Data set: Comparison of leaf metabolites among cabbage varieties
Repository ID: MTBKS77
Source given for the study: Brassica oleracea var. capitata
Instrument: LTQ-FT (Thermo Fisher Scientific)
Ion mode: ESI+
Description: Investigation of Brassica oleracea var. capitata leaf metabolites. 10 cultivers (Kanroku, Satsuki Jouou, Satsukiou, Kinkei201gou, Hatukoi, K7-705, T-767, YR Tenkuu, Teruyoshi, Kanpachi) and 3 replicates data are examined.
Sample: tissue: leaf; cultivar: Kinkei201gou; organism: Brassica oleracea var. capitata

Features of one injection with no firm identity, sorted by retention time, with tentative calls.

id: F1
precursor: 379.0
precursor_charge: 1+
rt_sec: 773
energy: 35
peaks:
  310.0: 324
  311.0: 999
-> Likely inorganic or metal-containing ion. This scan alone may not settle the call. (p = 0.78)

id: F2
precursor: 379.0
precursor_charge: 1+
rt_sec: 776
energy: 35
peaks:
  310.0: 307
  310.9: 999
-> Likely inorganic or metal-containing ion. This scan alone may not settle the call. (p = 0.78)

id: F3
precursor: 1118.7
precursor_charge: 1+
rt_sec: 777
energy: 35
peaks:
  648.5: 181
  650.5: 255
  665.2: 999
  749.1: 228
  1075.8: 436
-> Ion formula probably C60H96N9O11+. Another ion of the same compound would help confirm this.

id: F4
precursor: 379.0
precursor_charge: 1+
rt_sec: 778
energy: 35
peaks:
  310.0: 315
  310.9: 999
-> Likely inorganic or metal-containing ion. This scan alone may not settle the call. (p = 0.78)

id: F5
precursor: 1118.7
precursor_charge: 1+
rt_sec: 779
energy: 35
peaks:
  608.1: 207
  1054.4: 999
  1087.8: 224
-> Ion formula probably C60H96N9O11+. Another ion of the same compound would help confirm this.

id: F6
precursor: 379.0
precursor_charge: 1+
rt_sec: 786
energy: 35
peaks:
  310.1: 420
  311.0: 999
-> Likely inorganic or metal-containing ion. This scan alone may not settle the call. (p = 0.78)

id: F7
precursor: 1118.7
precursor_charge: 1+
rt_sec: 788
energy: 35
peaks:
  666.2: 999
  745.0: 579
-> Ion formula probably C60H96N9O11+. Another ion of the same compound would help confirm this.

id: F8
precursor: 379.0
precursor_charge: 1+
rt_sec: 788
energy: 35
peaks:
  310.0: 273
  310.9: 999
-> Likely inorganic or metal-containing ion. This scan alone may not settle the call. (p = 0.78)
